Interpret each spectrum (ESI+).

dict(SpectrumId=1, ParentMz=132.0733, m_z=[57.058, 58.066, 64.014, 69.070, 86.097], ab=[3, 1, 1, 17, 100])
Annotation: Fragments with one fitting formula: 86.097 C5H12N+, 69.070 C5H9+. The spectrum may be mixed. Elutes at 143 s. Collision energy 57.

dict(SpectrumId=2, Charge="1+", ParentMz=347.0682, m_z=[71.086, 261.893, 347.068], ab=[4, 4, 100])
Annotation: The ion is C19H16KO4+. Another ion of the same compound would help confirm this. Elutes at 24 s. Collision energy 57.

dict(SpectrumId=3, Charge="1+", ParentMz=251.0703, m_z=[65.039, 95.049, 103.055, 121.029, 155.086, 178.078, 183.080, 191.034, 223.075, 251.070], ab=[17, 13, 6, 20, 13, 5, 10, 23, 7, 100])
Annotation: The ion is C16H11O3+. Possibly formed in the source. Confidence 0.99. Elutes at 23 s. Collision energy 57.
Assigned peaks: 251.070 precursor | 223.075 C15H11O2+ (CO lost) | 178.078 C14H10+• | 121.029 C7H5O2+ (C9H6O lost) | 103.055 C8H7+ (C8H4O3 lost) | 65.039 C5H5+ (C11H6O3 lost)

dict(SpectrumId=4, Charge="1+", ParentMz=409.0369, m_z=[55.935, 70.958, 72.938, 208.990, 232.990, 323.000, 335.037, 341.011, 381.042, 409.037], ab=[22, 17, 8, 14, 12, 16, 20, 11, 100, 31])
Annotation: Ion formula probably C19H16NaO5P2+. Confidence 0.66. Elutes at 24 s. Collision energy 57.
Assigned peaks: 409.037 precursor | 381.042 C18H16NaO4P2+ (CO lost) | 341.011 C15H12NaO4P2+ (C4H4O lost) | 323.000 C15H10NaO3P2+ (C4H6O2 lost)

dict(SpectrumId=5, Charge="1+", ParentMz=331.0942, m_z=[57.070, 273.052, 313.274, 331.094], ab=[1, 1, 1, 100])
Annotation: Ion formula probably C19H16NaO4+. Confidence 0.77. Elutes at 23 s. Collision energy 57.
Assigned peaks: 331.094 precursor | 273.052 C16H10NaO3+ (C3H6O lost) | 57.070 C4H9+

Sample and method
MS platform: Thermo Q Exactive HF hybrid Orbitrap
Preparation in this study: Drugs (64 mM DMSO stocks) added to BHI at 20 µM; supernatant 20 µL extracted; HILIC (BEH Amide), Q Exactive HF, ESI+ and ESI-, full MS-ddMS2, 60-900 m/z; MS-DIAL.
This injection: run type: medium control; dose: 20 µM; medium: Brain Heart Infusion; material: bacterial growth medium; treatment: Warfarinsodium
Study: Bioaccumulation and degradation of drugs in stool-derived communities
